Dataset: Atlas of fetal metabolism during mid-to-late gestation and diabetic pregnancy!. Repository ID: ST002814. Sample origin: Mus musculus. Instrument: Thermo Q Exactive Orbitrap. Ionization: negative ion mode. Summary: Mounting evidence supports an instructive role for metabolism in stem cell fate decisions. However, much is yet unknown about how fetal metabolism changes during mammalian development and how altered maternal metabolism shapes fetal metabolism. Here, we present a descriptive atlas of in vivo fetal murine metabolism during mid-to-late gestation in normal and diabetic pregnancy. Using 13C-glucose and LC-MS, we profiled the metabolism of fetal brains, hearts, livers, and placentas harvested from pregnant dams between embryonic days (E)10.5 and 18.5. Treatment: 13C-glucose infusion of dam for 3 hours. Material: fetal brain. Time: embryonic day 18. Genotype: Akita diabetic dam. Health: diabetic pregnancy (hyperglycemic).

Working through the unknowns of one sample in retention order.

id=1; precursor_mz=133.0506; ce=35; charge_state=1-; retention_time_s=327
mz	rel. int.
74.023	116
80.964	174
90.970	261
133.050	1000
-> Best ion formula, uncertain: C5H9O4-. A better scan would help confirm this.

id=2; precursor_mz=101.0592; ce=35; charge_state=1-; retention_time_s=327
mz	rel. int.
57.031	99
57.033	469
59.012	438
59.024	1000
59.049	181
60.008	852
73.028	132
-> Precursor loses C2H4 to 73.028, C2H2O to 59.049, C3H6 to 59.012.

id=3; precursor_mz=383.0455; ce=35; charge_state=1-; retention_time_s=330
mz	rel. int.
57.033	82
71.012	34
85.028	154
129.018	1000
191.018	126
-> Composition C12H15O14-; not identified further. This ion alone may not settle the call. Much of the strong signal is not assigned to this ion.

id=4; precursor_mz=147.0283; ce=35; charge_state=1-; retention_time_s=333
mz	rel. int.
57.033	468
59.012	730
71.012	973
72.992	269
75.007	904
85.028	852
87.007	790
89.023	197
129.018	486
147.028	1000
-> Precursor loses H2O to 129.018, C2H4O2 to 87.007.

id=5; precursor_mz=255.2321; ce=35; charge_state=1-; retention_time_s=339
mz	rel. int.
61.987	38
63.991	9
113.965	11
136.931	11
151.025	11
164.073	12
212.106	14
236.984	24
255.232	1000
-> Best ion formula, uncertain: C16H31O2-.

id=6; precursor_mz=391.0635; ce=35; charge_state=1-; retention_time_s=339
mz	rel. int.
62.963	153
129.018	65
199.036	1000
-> Tentative formulas, best first: C12H16N4O9P- 0.09.

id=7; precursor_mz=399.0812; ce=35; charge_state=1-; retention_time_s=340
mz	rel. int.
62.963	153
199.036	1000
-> The ion at 199.036 would be the monomer if this is a proton-bound dimer. Tentative formulas, best first: C21H20O4PS- 0.10; C19H15N2O8- 0.09.

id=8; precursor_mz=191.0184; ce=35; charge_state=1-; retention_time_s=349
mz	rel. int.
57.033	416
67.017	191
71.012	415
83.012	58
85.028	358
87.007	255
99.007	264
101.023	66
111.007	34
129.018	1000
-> Composition C6H7O7-; not identified further. Much of the strong signal is not assigned to this ion.

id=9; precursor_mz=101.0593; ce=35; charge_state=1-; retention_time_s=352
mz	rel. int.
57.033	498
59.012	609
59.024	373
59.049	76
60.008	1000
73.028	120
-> Precursor loses C2H4 to 73.028, C3H6 to 59.012.

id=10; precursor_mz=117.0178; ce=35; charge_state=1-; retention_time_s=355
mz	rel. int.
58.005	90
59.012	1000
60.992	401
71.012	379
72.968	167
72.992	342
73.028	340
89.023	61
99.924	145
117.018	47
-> Precursor loses CO2 to 73.028, CH2O2 to 71.012.

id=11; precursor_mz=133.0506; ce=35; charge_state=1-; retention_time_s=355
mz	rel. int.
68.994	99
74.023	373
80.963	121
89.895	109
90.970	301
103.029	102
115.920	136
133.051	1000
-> Best ion formula, uncertain: C5H9O4-. A better scan would help confirm this.

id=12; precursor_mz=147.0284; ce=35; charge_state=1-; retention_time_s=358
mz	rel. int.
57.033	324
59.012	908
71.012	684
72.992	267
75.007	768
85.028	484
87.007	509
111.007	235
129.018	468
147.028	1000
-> Precursor loses H2O to 129.018, 2 H2O to 111.007, C2H4O2 to 87.007.

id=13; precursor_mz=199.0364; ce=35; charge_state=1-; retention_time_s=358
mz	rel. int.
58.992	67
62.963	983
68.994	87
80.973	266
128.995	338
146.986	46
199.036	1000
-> Best ion formula, uncertain: C5H12O6P-.

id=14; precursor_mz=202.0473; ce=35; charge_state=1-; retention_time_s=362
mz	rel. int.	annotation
72.008	252
106.041	330
107.049	1000
108.020	428
119.049	46	C6H8NaO-
134.060	38
138.031	184
156.042	47
202.047	792	precursor
-> Composition C9H9NNaO3-; not identified further. Class: Carboxylic acids and derivatives. This ion alone may not settle the call. Estimated probability 0.98.

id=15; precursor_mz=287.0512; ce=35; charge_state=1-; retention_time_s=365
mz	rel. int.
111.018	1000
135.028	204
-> Best ion formula, uncertain: C10H11N2O8-. A better scan would help confirm this. Estimated probability 0.83.
Candidates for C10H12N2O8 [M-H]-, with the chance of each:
- Orotidine, O=C(O)c1cc(=O)[nH]c(=O)n1C1OC(CO)C(O)C1O (0.31)
- other (0.69)

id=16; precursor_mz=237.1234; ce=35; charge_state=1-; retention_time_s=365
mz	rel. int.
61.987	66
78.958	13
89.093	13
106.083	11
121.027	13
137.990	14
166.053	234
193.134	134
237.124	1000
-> Best ion formula, uncertain: C12H17N2O3-. A better scan would help confirm this.

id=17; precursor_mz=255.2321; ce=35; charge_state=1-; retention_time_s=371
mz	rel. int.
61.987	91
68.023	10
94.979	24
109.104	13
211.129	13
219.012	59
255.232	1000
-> Best ion formula, uncertain: C16H31O2-.

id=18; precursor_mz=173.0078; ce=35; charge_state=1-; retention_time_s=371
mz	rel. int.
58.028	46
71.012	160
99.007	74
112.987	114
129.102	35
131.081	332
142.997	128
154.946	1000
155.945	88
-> Composition C6H5O6-; not identified further. A better scan would help confirm this. Much of the strong signal is not assigned to this ion. The spectrum may be mixed.

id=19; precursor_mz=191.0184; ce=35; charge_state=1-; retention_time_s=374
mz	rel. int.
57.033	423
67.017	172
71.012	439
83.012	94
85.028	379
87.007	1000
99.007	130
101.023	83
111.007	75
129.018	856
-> Composition C6H7O7-; not identified further. Much of the strong signal is not assigned to this ion.

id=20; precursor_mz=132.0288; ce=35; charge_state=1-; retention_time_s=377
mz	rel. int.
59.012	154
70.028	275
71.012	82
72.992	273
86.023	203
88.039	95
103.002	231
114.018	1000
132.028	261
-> Precursor loses H2O to 114.018, CH2O2 to 86.023.

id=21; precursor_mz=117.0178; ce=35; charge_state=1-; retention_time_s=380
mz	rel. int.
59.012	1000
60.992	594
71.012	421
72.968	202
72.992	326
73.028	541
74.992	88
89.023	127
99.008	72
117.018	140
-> Precursor loses CO to 89.023, CO2 to 73.028, CH2O2 to 71.012.

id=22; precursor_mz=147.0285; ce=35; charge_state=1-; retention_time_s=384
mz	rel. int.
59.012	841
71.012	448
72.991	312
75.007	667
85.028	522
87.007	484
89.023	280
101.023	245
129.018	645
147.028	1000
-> Precursor loses H2O to 129.018, CH2O2 to 101.023, C2H4O2 to 87.007.

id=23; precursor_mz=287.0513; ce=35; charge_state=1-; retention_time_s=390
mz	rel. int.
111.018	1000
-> Best ion formula, uncertain: C10H11N2O8-. Estimated probability 0.76.
Candidates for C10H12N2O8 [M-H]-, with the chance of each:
- Orotidine, O=C(O)c1cc(=O)[nH]c(=O)n1C1OC(CO)C(O)C1O (0.16)
- other (0.84)

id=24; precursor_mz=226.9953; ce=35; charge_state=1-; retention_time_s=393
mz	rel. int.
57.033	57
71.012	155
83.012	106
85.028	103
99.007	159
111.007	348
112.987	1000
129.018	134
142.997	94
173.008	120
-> Best ion formula, uncertain: C6H8ClO7-. This ion alone may not settle the call. Much of the strong signal is not assigned to this ion.

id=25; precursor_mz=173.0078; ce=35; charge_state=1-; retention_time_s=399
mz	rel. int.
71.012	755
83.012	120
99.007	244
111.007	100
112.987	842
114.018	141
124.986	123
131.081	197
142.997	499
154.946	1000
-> Composition C6H5O6-; not identified further. A better scan would help confirm this.

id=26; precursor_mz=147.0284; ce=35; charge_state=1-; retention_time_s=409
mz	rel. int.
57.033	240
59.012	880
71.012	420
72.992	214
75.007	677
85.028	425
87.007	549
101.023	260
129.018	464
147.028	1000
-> Precursor loses H2O to 129.018, CH2O2 to 101.023, C2H4O2 to 87.007.

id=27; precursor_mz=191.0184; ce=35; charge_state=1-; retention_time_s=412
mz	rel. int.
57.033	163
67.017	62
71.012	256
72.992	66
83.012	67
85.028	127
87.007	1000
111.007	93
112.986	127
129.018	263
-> Ion C6H7O7-, likely [M-H]- of C6H8O7; structure open. Much of the strong signal is not assigned to this ion.

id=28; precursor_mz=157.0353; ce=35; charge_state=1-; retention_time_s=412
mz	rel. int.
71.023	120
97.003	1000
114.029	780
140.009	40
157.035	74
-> Best ion formula, uncertain: C4H5N4O3-. The call may need more than this one scan. Much of the strong signal is not assigned to this ion.

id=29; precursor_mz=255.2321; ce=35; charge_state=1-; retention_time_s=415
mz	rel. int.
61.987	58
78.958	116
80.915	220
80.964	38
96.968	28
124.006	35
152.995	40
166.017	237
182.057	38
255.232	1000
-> Composition C16H31O2-; not identified further.

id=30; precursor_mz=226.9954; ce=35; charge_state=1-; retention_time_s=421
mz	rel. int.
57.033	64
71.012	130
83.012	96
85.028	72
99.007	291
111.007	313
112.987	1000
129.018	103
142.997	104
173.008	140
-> Best ion formula, uncertain: C6H8ClO7-. This ion alone may not settle the call. Much of the strong signal is not assigned to this ion.
